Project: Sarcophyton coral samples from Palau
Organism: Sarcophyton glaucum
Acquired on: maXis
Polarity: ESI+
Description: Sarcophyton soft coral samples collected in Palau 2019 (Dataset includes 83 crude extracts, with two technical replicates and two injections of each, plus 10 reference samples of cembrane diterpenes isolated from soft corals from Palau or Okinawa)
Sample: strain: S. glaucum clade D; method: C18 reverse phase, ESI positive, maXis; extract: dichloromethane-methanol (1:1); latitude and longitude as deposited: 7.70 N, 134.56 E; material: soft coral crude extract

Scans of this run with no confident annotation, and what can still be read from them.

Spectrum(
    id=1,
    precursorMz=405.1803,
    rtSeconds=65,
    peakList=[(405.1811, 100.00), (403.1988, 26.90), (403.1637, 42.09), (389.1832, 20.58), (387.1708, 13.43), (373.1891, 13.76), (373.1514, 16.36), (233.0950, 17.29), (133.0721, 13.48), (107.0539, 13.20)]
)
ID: Best ion formula, uncertain: C24H25N2O4+. This scan alone may not settle the call.

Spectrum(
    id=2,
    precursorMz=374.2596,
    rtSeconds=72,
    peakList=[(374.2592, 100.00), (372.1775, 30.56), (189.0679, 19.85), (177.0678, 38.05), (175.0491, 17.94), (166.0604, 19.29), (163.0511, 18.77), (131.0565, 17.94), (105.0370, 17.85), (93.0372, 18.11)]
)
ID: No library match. No confident formula.

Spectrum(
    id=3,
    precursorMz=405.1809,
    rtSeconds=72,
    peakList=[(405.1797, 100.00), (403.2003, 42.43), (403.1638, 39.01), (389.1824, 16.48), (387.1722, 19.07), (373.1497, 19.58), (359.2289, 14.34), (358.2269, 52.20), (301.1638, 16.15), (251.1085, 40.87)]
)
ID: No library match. No confident formula.

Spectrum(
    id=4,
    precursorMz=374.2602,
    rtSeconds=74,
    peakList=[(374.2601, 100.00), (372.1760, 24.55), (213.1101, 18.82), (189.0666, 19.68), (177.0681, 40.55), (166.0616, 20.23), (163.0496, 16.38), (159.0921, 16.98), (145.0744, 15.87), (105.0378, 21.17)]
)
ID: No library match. No confident formula.

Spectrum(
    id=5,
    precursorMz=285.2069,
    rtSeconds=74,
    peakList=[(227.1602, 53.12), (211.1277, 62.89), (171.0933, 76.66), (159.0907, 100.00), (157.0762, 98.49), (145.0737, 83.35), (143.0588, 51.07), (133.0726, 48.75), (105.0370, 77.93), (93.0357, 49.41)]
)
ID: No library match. No confident formula. Low-mass fragments fit 157.0762 C10H9N2+.

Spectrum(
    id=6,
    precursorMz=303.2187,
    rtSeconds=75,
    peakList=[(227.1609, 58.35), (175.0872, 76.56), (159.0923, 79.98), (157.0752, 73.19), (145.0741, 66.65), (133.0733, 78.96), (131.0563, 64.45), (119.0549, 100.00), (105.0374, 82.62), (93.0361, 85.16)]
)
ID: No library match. No confident formula.

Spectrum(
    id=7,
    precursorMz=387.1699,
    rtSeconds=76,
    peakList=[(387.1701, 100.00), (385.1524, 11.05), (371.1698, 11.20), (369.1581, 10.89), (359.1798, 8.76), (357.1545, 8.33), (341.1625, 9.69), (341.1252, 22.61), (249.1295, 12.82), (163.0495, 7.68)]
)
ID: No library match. No confident formula. Losses from the precursor: H2O to 369.1581, CH2O2 to 341.1625.

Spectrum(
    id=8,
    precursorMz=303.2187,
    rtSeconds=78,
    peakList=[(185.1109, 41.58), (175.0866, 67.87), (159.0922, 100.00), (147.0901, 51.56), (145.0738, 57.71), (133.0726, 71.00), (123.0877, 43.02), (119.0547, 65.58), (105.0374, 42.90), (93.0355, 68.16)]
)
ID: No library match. No confident formula.
